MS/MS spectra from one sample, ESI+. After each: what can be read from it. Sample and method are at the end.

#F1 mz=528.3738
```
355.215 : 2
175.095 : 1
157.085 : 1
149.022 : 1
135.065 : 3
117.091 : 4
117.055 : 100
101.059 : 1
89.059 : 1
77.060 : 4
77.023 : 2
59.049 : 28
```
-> C25H54NO10+; most likely C25H50O10 as [M+NH4]+. No structure assigned. Estimated probability 0.89. tR 724 s.
Assigned peaks: 117.055 C5H9O3+; 59.049 C3H7O+

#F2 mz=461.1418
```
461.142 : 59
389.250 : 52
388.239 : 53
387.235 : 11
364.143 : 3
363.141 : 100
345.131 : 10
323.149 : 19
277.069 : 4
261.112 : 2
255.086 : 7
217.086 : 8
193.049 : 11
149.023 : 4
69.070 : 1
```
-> C21H26NaO10+; most likely C21H26O10 as [M+Na]+. No structure assigned. Estimated probability 0.87. tR 727 s.
Assigned peaks: 461.142 precursor; 363.141 C17H24NaO7+; 345.131 C17H22NaO6+; 323.149 C17H23O6+; 277.069 C12H14NaO6+; 255.086 C12H15O6+; 217.086 C13H13O3+; 193.049 C10H9O4+

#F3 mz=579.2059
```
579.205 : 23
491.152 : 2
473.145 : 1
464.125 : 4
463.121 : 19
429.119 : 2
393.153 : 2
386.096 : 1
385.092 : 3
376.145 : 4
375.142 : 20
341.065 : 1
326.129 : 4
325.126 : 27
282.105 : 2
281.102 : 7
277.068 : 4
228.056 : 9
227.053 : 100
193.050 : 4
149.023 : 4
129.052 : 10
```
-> C26H36NaO13+; most likely C26H36O13 as [M+Na]+. No structure assigned. This scan alone may not settle the call. Estimated probability 0.75. tR 732 s.
Assigned peaks: 579.205 precursor; 463.121 C20H24NaO11+; 375.142 C18H24NaO7+; 325.126 C14H22NaO7+; 281.102 C14H17O6+; 227.053 C8H12NaO6+; 193.050 C10H9O4+; 149.023 C8H5O3+; 129.052 C4H10NaO3+

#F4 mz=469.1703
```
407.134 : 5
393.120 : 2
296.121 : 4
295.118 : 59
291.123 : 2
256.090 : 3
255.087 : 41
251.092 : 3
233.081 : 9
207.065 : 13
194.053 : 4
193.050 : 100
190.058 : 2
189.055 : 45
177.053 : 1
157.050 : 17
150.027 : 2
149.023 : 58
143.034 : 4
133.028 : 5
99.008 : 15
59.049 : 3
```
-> C22H29O11+; most likely C22H28O11 as [M+H]+. No structure assigned. Estimated probability 0.85. tR 734 s.
Assigned peaks: 407.134 C20H23O9+; 295.118 C15H19O6+; 255.087 C12H15O6+; 233.081 C13H13O4+; 207.065 C11H11O4+; 193.050 C10H9O4+; 189.055 C11H9O3+; 157.050 C7H9O4+; 149.023 C8H5O3+; 133.028 C8H5O2+; 99.008 C4H3O3+

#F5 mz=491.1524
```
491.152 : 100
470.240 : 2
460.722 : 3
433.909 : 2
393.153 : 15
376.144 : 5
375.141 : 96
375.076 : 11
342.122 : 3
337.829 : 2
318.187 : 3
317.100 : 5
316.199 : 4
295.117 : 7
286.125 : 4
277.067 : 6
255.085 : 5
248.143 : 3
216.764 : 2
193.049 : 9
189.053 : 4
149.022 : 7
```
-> C22H28NaO11+; most likely C22H28O11 as [M+Na]+. No structure assigned. Estimated probability 0.78. tR 736 s.
Assigned peaks: 491.152 precursor; 375.141 C18H24NaO7+; 317.100 C15H18NaO6+; 295.117 C15H19O6+; 277.067 C12H14NaO6+; 193.049 C10H9O4+; 189.053 C9H10NaO3+; 149.022 C8H5O3+

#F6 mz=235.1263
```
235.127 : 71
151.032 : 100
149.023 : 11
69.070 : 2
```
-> C13H19N2S+; most likely C13H18N2S as [M+H]+. No structure assigned. Estimated probability 0.87. tR 737 s.
Assigned peaks: 235.127 precursor; 151.032 C7H7N2S+

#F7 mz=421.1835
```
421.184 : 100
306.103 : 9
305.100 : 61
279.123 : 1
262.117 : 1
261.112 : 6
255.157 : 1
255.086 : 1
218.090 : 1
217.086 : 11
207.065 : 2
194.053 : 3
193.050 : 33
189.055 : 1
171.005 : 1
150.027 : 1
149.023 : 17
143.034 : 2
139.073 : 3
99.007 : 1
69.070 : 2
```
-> C20H30NaO8+; most likely C20H30O8 as [M+Na]+. No structure assigned. Likely class: Benzene and substituted derivatives. Estimated probability 0.86. tR 745 s.
Structure candidates for C20H30O8 [M+Na]+, most likely first: bis[2-(2-ethoxyethoxy)ethyl] benzene-1,2-dicarboxylate, CCOCCOCCOC(=O)c1ccccc1C(=O)OCCOCCOCC, p=0.24; bis[2-(2-ethoxyethoxy)ethyl] benzene-1,3-dicarboxylate, CCOCCOCCOC(=O)c1cccc(C(=O)OCCOCCOCC)c1, p=0.06; bis[2-(2-ethoxyethoxy)ethyl] benzene-1,4-dicarboxylate, CCOCCOCCOC(=O)c1ccc(C(=O)OCCOCCOCC)cc1, p=0.05; bis[1-(1-ethoxyethoxy)ethyl] benzene-1,4-dicarboxylate, CCOC(C)OC(C)OC(=O)c1ccc(C(=O)OC(C)OC(C)OCC)cc1, p=0.04; CC(O)COCC(C)OC(=O)c1ccc(C(=O)OC(C)COCC(C)O)cc1, p=0.04; not listed, p=0.57
Assigned peaks: 421.184 precursor; 305.100 C14H18NaO6+; 261.112 C15H17O4+; 217.086 C13H13O3+; 193.050 C10H9O4+; 149.023 C8H5O3+; 139.073 C6H12NaO2+

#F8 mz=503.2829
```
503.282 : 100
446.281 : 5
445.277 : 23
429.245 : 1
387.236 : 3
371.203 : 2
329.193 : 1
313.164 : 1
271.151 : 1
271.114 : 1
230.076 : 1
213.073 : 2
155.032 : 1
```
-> Tentative composition C23H44NaO10+. Estimated probability 0.69. tR 746 s.
Assigned peaks: 503.282 precursor; 445.277 C21H42NaO8+; 429.245 C20H38NaO8+; 371.203 C17H32NaO7+; 329.193 C15H30NaO6+; 213.073 C8H14NaO5+; 155.032 C5H8NaO4+

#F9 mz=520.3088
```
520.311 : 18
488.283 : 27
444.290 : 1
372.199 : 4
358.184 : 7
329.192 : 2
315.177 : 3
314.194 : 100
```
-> Precursor loses CH4O to 488.283. Tentative formulas, best first: C29H46NO5S+ 0.87. The first would be C29H45NO5S as [M+H]+. Assuming C29H46NO5S+: fragment formulas: 488.283 C28H42NO4S+, 372.199 C22H30NO2S+, 358.184 C21H28NO2S+, 314.194 C20H28NS+. tR 754 s.

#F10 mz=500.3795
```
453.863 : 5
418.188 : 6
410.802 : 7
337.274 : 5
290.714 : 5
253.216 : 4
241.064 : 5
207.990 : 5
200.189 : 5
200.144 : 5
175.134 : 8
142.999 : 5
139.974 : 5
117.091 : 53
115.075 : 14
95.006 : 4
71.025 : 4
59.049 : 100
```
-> [M+NH4]+ of C24H50O9; best candidate, uncertain: PPG (8), CC(O)COC(C)COC(C)COC(C)COC(C)COC(C)COC(C)COC(C)CO. Estimated probability 0.69. tR 779 s.
Structure candidates for C24H50O9 [M+NH4]+, most likely first: PPG (8), CC(O)COC(C)COC(C)COC(C)COC(C)COC(C)COC(C)COC(C)CO, p=0.69; CC(O)COC(C)COC(C)COC(C)COCC(C)OCC(C)OCC(C)OCC(C)O, p=0.06; not listed, p=0.25
Assigned peaks: 337.274 C21H37O3+; 253.216 C16H29O2+; 175.134 C9H19O3+; 117.091 C6H13O2+; 115.075 C6H11O2+; 59.049 C3H7O+

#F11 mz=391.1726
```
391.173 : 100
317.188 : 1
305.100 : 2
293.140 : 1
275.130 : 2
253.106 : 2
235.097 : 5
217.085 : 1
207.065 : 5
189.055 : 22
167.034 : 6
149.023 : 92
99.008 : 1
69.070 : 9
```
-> Tentative composition C19H28NaO7+. This scan alone may not settle the call. Estimated probability 0.79. tR 781 s.
Assigned peaks: 391.173 precursor; 235.097 C13H15O4+; 207.065 C11H11O4+; 189.055 C11H9O3+; 167.034 C8H7O4+; 149.023 C8H5O3+; 69.070 C5H9+

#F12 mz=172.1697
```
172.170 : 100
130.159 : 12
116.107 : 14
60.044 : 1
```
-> [M+H]+ of C10H21NO, probably N,N-Dibutylacetamide, CCCCN(CCCC)C(C)=O. Estimated probability 0.71. tR 784 s.
Structure candidates for C10H21NO [M+H]+, most likely first: N,N-Dibutylacetamide, CCCCN(CCCC)C(C)=O, p=0.71; not listed, p=0.29
Assigned peaks: 172.170 precursor; 130.159 C8H20N+; 116.107 C6H14NO+ from *N(CCCC)C(C)=O; 60.044 C2H6NO+

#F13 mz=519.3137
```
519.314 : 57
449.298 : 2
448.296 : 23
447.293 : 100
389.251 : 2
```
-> C24H48NaO10+; most likely C24H48O10 as [M+Na]+. No structure assigned. Estimated probability 0.85. tR 789 s.
Structure candidates for C24H48O10 [M+Na]+, most likely first: CC(O)COC(C)COC(C)COC(C)COC(C)COC(C)COC(C)COCCC(=O)O, p=0.22; CC(O)COC(C)COC(C)COC(C)COC(C)COC(C)COC(C)COC(C)C(=O)O (in silico), p=0.04; CCCCCCCOCCOCCOCCOCCOCCOCCOCCOCCC(=O)O, p=0.03; CC(CO)OCC(C)OCC(C)OCC(C)OCC(C)OCC(C)OCC(C)OCCC(=O)O (in silico), p=0.03; not listed, p=0.68
Assigned peaks: 519.314 precursor; 447.293 C21H44NaO8+

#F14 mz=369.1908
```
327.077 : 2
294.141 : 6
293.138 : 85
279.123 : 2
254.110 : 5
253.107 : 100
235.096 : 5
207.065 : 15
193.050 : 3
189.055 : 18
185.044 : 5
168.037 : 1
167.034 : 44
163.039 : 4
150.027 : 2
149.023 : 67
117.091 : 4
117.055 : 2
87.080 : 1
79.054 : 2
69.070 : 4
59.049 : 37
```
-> C19H29O7+; most likely C19H28O7 as [M+H]+. No structure assigned. Estimated probability 0.76. tR 794 s.
Assigned peaks: 293.138 C16H21O5+; 253.107 C13H17O5+; 235.096 C13H15O4+; 207.065 C11H11O4+; 189.055 C11H9O3+; 185.044 C8H9O5+; 167.034 C8H7O4+; 149.023 C8H5O3+; 69.070 C5H9+; 59.049 C3H7O+

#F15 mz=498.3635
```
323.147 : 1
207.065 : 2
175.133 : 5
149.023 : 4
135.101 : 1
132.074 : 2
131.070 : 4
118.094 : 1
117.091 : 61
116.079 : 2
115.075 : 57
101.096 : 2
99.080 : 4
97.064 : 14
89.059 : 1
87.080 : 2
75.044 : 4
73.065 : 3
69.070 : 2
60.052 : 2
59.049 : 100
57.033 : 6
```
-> C24H52NO9+; most likely C24H48O9 as [M+NH4]+. No structure assigned. Estimated probability 0.87. tR 797 s.
Assigned peaks: 175.133 C9H19O3+; 117.091 C6H13O2+; 115.075 C6H11O2+; 97.064 C6H9O+; 59.049 C3H7O+; 57.033 C3H5O+

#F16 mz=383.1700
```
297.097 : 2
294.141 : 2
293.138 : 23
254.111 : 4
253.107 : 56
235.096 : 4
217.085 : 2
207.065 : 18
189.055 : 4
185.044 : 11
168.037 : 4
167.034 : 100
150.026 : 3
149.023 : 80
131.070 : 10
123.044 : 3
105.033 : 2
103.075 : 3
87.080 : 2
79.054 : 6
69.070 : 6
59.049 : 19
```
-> C19H27O8+; most likely C19H26O8 as [M+H]+. No structure assigned. Estimated probability 0.75. tR 798 s.
Assigned peaks: 293.138 C16H21O5+; 253.107 C13H17O5+; 235.096 C13H15O4+; 207.065 C11H11O4+; 185.044 C8H9O5+; 167.034 C8H7O4+; 149.023 C8H5O3+; 131.070 C6H11O3+; 79.054 C6H7+; 69.070 C5H9+; 59.049 C3H7O+

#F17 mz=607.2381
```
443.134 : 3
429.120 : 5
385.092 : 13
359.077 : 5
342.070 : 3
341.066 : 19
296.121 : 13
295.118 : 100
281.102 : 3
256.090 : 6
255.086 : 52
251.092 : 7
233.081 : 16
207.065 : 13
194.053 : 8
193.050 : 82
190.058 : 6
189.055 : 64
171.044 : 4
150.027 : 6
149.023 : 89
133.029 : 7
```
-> Tentative composition C28H40NaO13+. This scan alone may not settle the call. Estimated probability 0.66. tR 803 s.
Assigned peaks: 295.118 C15H19O6+; 255.086 C12H15O6+; 251.092 C13H15O5+; 233.081 C13H13O4+; 207.065 C11H11O4+; 193.050 C10H9O4+; 189.055 C11H9O3+; 171.044 C11H7O2+; 149.023 C8H5O3+; 133.029 C8H5O2+

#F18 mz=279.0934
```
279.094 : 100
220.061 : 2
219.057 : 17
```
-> Tentative composition C18H16OP+. This scan alone may not settle the call. tR 804 s.

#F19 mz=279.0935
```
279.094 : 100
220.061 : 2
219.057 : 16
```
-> Tentative composition C18H16OP+. This scan alone may not settle the call. tR 805 s.

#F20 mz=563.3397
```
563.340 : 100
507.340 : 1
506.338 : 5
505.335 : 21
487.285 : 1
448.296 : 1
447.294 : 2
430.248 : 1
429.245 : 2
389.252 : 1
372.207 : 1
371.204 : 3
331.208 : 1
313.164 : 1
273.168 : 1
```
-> C26H52NaO11+; most likely C26H52O11 as [M+Na]+. No structure assigned. Estimated probability 0.81. tR 806 s.
Structure candidates for C26H52O11 [M+Na]+, most likely first: CC(O)COC(C)COC(C)COC(C)COC(C)COC(C)COC(C)COC(C)COCC(=O)O (in silico), p=0.09; CC(CO)OCC(C)OCC(C)OCC(C)OCC(C)OCC(C)OCC(C)OCC(C)OCC(=O)O (in silico), p=0.06; not listed, p=0.85
Assigned peaks: 563.340 precursor; 429.245 C20H38NaO8+; 389.252 C20H37O7+; 371.204 C17H32NaO7+; 331.208 C15H32NaO6+

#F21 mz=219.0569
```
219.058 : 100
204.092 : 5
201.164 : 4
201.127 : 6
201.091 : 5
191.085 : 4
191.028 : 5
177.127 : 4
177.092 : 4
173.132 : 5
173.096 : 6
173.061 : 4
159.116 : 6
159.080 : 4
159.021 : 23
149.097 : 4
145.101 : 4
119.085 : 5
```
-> Tentative composition C12H12O2P+. tR 809 s.

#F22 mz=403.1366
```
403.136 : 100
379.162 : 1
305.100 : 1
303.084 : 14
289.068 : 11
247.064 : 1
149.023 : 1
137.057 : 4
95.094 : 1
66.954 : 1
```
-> Tentative composition C19H24NaO8+. Estimated probability 0.86. tR 821 s.
Assigned peaks: 403.136 precursor; 305.100 C14H18NaO6+; 303.084 C14H16NaO6+; 289.068 C13H14NaO6+; 149.023 C8H5O3+; 137.057 C6H10NaO2+

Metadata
Source given for the study: environmental samples
Instrument: Q Exactive
Study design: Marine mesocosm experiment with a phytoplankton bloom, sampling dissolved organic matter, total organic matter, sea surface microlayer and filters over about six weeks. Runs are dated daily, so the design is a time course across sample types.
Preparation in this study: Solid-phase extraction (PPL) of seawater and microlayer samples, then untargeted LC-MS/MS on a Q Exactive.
Sample: extract: solid-phase extraction (PPL); setting: seaspray mesocosm; material: filter
Dataset: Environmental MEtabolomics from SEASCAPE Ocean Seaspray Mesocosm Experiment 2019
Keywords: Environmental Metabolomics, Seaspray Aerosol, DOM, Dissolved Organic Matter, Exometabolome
